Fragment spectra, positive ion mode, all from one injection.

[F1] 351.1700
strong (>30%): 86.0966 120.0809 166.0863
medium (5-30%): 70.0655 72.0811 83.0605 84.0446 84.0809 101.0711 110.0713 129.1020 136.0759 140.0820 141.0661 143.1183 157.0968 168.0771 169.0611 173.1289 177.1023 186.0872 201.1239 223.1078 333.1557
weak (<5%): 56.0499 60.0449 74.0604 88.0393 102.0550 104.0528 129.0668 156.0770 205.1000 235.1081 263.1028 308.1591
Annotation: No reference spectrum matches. Candidate ion formulas, none certain: C13H27N4O5S+ (95% of fragment height). By mass alone: 173.1289 C8H17N2O2+, 169.0611 C7H9N2O3+, 143.1183 C7H15N2O+, 141.0661 C6H9N2O2+, 140.0820 C6H10N3O+, 136.0759 C8H10NO+, 120.0809 C8H10N+, 110.0713 C5H8N3+, 101.0711 C4H9N2O+, 86.0966 C5H12N+, 84.0809 C5H10N+, 84.0446 C4H6NO+, 83.0605 C4H7N2+, 72.0811 C4H10N+, 70.0655 C4H8N+. Retention 63 s.

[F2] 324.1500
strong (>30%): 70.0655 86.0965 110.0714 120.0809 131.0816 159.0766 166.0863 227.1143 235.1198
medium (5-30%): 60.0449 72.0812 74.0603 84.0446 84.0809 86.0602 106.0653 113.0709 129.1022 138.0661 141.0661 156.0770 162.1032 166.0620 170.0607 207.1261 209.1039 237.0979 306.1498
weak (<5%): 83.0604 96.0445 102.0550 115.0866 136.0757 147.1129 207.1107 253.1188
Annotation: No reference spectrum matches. No confident formula. By mass alone: 159.0766 C6H11N2O3+, 156.0770 C6H10N3O2+, 141.0661 C6H9N2O2+, 138.0661 C6H8N3O+, 131.0816 C5H11N2O2+, 120.0809 C8H10N+, 113.0709 C5H9N2O+, 110.0714 C5H8N3+, 106.0653 C7H8N+, 86.0965 C5H12N+, 86.0602 C4H8NO+, 84.0809 C5H10N+, 84.0446 C4H6NO+, 74.0603 C3H8NO+, 72.0812 C4H10N+, 70.0655 C4H8N+, 60.0449 C2H6NO+. Retention 62 s.

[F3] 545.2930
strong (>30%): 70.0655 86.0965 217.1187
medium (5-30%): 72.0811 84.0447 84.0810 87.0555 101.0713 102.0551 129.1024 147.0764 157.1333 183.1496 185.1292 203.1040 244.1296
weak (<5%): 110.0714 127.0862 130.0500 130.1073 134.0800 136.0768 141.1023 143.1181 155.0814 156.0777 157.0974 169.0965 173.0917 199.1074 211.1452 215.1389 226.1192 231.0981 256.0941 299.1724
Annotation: C23H41N6O9+; most likely C23H40N6O9 as [M+H]+. No structure assigned. Likely class: Polypeptides. This scan alone may not settle the call. Retention 60 s.
Annotated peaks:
- 244.1296 C10H18N3O4+
- 226.1192 C10H16N3O3+
- 217.1187 C9H17N2O4+
- 215.1389 C10H19N2O3+
- 203.1040 C9H11N6+
- 185.1292 C9H17N2O2+
- 183.1496 C10H19N2O+
- 173.0917 C7H13N2O3+
- 157.1333 C8H17N2O+
- 155.0814 C7H11N2O2+
- 147.0764 C5H11N2O3+
- 127.0862 C6H11N2O+
- 110.0714 C5H8N3+
- 102.0551 C4H8NO2+
- 101.0713 C4H9N2O+
- 87.0555 C3H7N2O+
- 86.0965 C5H12N+
- 84.0810 C5H10N+
- 84.0447 C4H6NO+
- 72.0811 C4H10N+
- 70.0655 C4H8N+

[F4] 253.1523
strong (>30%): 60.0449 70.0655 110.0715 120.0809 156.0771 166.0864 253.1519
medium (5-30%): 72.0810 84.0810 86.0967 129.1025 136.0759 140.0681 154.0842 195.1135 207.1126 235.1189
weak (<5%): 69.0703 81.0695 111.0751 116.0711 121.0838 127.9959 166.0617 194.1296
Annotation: C11H22N2NaO3+; most likely C11H22N2O3 as [M+Na]+. No structure assigned. Likely class: Carboxylic acids and derivatives. Retention 60 s.
Annotated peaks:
- 253.1519 C11H22N2NaO3+ precursor
- 166.0864 C9H12NO2+ (loss of C2H10NNaO)
- 154.0842 C6H13NNaO2+ (loss of C5H9NO)
- 140.0681 C5H11NNaO2+
- 136.0759 C8H10NO+
- 120.0809 C8H10N+
- 116.0711 C5H10NO2+
- 86.0967 C5H12N+
- 84.0810 C5H10N+
- 81.0695 C6H9+
- 72.0810 C4H10N+
- 70.0655 C4H8N+
- 60.0449 C2H6NO+

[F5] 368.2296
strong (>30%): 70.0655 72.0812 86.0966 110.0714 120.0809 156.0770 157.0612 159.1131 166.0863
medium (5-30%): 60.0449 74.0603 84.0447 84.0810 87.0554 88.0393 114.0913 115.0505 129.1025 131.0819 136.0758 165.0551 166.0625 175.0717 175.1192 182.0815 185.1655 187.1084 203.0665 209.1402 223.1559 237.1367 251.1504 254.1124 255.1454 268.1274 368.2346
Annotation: C17H30N5O4+; most likely C17H29N5O4 as [M+H]+. No structure assigned. Likely class: Polypeptides. Retention 62 s.
Annotated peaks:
- 255.1454 C11H19N4O3+
- 251.1504 C12H19N4O2+
- 237.1367 C13H19NO3+•
- 223.1559 C11H19N4O+
- 209.1402 C10H17N4O+
- 187.1084 C8H15N2O3+
- 185.1655 C10H21N2O+
- 182.0815 C9H12NO3+
- 175.1192 C6H15N4O2+
- 175.0717 C6H11N2O4+
- 166.0863 C9H12NO2+
- 166.0625 C9H10O3+•
- 165.0551 C9H9O3+
- 159.1131 C7H15N2O2+
- 157.0612 C6H9N2O3+
- 156.0770 C6H10N3O2+
- 136.0758 C8H10NO+
- 131.0819 C5H11N2O2+
- 120.0809 C8H10N+
- 115.0505 C4H7N2O2+
- 114.0913 C6H12NO+
- 110.0714 C5H8N3+
- 88.0393 C3H6NO2+
- 87.0554 C3H7N2O+
- 86.0966 C5H12N+
- 84.0810 C5H10N+
- 84.0447 C4H6NO+
- 74.0603 C3H8NO+
- 72.0812 C4H10N+
- 70.0655 C4H8N+
- 60.0449 C2H6NO+
Structure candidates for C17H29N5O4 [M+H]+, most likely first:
- CCC(C)C(NC(=O)C(Cc1cnc[nH]1)NC(=O)C(N)C(C)C)C(=O)O, p=14%
- CC(C)CC(NC(=O)C(Cc1cnc[nH]1)NC(=O)C(N)C(C)C)C(=O)O, p=7%
- other, p=79%

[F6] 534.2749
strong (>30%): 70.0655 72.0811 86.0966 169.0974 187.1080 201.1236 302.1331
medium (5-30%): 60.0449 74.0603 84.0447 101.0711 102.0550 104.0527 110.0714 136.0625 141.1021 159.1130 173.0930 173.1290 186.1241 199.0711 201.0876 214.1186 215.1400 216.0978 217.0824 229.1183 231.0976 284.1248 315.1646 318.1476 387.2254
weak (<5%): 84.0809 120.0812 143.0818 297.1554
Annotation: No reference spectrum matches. Candidate ion formulas, none certain: C26H40N5O5S+ (100% of fragment height). By mass alone: 169.0974 C8H13N2O2+, 159.1130 C7H15N2O2+, 110.0714 C5H8N3+, 102.0550 C4H8NO2+, 101.0711 C4H9N2O+, 86.0966 C5H12N+, 84.0447 C4H6NO+, 74.0603 C3H8NO+, 72.0811 C4H10N+, 70.0655 C4H8N+, 60.0449 C2H6NO+. Retention 61 s.

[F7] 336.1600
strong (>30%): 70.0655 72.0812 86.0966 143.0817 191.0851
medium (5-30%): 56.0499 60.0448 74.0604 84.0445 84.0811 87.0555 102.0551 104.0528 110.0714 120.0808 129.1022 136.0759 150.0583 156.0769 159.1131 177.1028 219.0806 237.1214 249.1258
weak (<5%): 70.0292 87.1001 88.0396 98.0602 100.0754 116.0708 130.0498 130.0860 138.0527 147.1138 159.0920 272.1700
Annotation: Tentative composition C13H26N3O5S+. This spectrum alone may not be enough to confirm it. Retention 61 s.
Annotated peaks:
- 249.1258 C10H21N2O3S+ (loss of C3H5NO2)
- 219.0806 C8H15N2O3S+
- 191.0851 C7H15N2O2S+
- 177.1028 C10H13N2O+
- 159.1131 C7H15N2O2+
- 156.0769 C6H10N3O2+
- 150.0583 C5H12NO2S+
- 147.1138 C6H15N2O2+
- 143.0817 C6H11N2O2+
- 136.0759 C8H10NO+
- 130.0860 C6H12NO2+
- 130.0498 C5H8NO3+
- 120.0808 C8H10N+
- 110.0714 C5H8N3+
- 104.0528 C4H10NS+
- 102.0551 C4H8NO2+
- 100.0754 C5H10NO+
- 88.0396 C3H6NO2+
- 87.0555 C3H7N2O+
- 86.0966 C5H12N+
- 84.0811 C5H10N+
- 84.0445 C4H6NO+
- 74.0604 C3H8NO+
- 72.0812 C4H10N+
- 70.0655 C4H8N+
- 60.0448 C2H6NO+
- 56.0499 C3H6N+
Structure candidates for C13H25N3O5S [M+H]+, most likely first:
- Ser-Met-Val, CSCCC(NC(=O)C(N)CO)C(=O)NC(C(=O)O)C(C)C, p=23%
- other, p=77%

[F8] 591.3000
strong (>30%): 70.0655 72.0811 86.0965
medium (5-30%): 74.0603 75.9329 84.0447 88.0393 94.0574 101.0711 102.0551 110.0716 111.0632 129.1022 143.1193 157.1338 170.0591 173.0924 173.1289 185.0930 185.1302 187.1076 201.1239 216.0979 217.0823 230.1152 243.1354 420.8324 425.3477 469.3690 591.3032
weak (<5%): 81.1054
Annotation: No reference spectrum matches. No confident formula. By mass alone: 173.1289 C8H17N2O2+, 173.0924 C7H13N2O3+, 157.1338 C8H17N2O+, 110.0716 C5H8N3+, 102.0551 C4H8NO2+, 101.0711 C4H9N2O+, 88.0393 C3H6NO2+, 86.0965 C5H12N+, 84.0447 C4H6NO+, 74.0603 C3H8NO+, 72.0811 C4H10N+, 70.0655 C4H8N+. Retention 62 s.

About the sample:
Species: Mus musculus
MS platform: Q Exactive
Material: colon
Extract: methanol-water (1:1)
Method: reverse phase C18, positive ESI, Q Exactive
Dataset: ABX 3D Mouse Plates 1-16
